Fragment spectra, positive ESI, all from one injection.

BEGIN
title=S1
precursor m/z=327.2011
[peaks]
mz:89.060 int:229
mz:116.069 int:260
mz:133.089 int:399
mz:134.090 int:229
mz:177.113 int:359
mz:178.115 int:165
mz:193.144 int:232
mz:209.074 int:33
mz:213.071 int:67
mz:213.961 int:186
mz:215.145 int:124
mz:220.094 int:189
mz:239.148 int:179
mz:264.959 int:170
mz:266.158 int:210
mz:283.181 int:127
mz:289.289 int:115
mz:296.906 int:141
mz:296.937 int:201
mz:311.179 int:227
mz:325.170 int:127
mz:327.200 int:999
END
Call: The ion is C14H31O8+. Retention 2.3 min.

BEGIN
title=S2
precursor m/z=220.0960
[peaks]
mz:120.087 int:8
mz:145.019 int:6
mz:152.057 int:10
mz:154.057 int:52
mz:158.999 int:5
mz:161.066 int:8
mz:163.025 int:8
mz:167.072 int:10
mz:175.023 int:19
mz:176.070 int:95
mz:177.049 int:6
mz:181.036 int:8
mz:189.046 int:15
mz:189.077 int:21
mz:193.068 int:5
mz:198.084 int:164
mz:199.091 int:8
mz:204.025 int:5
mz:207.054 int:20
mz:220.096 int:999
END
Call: Ion formula probably C12H14NO3+. This scan alone may not settle the call. Retention 2.3 min.

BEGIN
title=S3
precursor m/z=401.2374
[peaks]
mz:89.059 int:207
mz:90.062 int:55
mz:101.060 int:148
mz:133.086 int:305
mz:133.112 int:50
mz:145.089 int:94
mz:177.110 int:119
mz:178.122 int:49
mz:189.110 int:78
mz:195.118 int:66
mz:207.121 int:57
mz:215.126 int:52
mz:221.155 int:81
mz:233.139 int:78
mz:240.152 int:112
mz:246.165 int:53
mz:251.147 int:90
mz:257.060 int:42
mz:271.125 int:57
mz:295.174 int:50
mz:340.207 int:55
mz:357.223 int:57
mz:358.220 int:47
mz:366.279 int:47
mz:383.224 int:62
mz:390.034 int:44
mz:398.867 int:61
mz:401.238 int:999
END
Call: Likely formula C17H36O10 ([M+H]+, ion C17H37O10+). Estimated probability 0.77. Retention 2.4 min.
Chance of each structure for C17H36O10 [M+H]+: OCCOCCOCCOCC(CO)(COCCO)COCCOCCO: 0.32; OCCOCCOCC(COCCO)(COCCO)COCCOCCO: 0.30; COC(O)COCCOCCOCCOCCOCCOCCOCCO: 0.08; none of these: 0.30
Peak formulas, by exact mass: 89.059: C4H9O2+; 101.060: C5H9O2+; 133.086: C6H13O3+; 195.118: C15H15+; 207.121: C9H19O5+; 215.126: C11H19O4+; 221.155: C14H21O2+; 251.147: C11H23O6+; 295.174: C13H27O7+; 383.224: C17H35O9+ loss of H2O; 401.238: C17H37O10+ precursor

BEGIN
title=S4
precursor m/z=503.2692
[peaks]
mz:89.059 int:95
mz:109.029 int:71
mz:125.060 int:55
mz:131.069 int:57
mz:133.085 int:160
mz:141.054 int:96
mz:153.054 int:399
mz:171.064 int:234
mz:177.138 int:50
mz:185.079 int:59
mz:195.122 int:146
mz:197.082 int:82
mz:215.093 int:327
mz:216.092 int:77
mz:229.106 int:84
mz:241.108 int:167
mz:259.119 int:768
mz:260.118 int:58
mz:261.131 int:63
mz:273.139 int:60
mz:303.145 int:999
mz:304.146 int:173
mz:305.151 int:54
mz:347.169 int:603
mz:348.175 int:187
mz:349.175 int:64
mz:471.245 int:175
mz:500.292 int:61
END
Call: Mass differences fit CH4O to 471.245. Low-mass fragments fit 89.059 C4H9O2+. Retention 2.4 min.

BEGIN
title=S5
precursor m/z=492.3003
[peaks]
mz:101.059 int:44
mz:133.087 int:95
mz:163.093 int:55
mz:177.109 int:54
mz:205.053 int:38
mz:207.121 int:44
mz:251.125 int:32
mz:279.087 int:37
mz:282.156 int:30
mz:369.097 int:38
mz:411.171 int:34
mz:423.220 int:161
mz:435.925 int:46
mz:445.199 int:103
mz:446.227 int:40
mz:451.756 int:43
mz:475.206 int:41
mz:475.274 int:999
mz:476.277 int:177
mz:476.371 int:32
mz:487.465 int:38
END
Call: Ion formula probably C20H46NO12+. Estimated probability 0.68. Retention 2.4 min.
Chance of each structure for C20H42O12 [M+NH4]+: OCC(O)COCCOCCOCCOCCOCCOCCOCCOCC(O)CO (in silico): 0.05; OCCOCCOCCOCC(O)COCCOCC(O)COCCOCCOCCO (in silico): 0.03; OCCOCC(COCCOCCOCCOCC(COCCO)OCCO)OCCO (in silico): 0.03; none of these: 0.89
Peak formulas, by exact mass: 101.059: C5H9O2+; 133.087: C6H13O3+; 207.121: C9H19O5+; 475.274: C20H43O12+ loss of NH3

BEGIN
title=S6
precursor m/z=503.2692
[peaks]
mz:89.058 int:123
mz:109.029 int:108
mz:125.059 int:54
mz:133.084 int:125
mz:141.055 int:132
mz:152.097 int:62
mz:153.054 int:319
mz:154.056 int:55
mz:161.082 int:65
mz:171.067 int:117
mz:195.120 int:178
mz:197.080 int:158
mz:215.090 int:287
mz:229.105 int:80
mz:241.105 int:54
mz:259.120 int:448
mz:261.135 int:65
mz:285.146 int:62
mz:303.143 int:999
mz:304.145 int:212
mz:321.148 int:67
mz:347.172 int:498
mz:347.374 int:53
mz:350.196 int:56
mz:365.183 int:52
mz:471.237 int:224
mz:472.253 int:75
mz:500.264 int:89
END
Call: Low-mass fragments fit 89.058 C4H9O2+. Retention 2.4 min.

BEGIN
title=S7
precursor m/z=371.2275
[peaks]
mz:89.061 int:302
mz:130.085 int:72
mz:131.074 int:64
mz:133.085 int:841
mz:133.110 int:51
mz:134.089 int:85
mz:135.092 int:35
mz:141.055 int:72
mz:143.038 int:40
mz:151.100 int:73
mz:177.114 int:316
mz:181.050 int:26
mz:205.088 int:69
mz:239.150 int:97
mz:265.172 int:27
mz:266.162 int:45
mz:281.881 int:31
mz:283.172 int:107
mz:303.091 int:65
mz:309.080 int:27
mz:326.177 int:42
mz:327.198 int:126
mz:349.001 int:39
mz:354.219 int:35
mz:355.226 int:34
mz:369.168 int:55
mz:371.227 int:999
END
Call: The ion is C16H35O9+. This scan alone may not settle the call. Estimated probability 0.94. Retention 2.4 min.
Peak formulas, by exact mass: 89.061: C4H9O2+; 133.085: C6H13O3+; 141.055: C7H9O3+; 177.114: C8H17O4+; 239.150: C10H23O6+; 327.198: C14H31O8+ loss of C2H4O; 371.227: C16H35O9+ precursor

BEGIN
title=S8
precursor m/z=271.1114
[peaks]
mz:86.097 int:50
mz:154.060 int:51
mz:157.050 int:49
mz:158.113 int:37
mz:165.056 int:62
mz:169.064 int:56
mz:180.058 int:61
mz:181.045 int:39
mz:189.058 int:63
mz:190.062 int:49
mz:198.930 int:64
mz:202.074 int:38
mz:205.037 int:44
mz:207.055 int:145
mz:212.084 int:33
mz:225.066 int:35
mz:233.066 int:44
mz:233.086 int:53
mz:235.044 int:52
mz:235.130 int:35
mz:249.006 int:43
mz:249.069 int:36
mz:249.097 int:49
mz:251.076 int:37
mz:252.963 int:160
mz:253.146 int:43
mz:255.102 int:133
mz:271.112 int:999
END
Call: Low-mass fragments fit 86.097 C5H12N+. Retention 2.4 min.

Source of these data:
Species: Homo sapiens
MS platform: maXis
Extract: ethanol-water 1:1
Clinical group: healthy
Material: facial skin swab
Method: C18 reverse phase, ESI positive, maXis
Project: Shiseido skin samples
Tags: skin, beauty products
Accession: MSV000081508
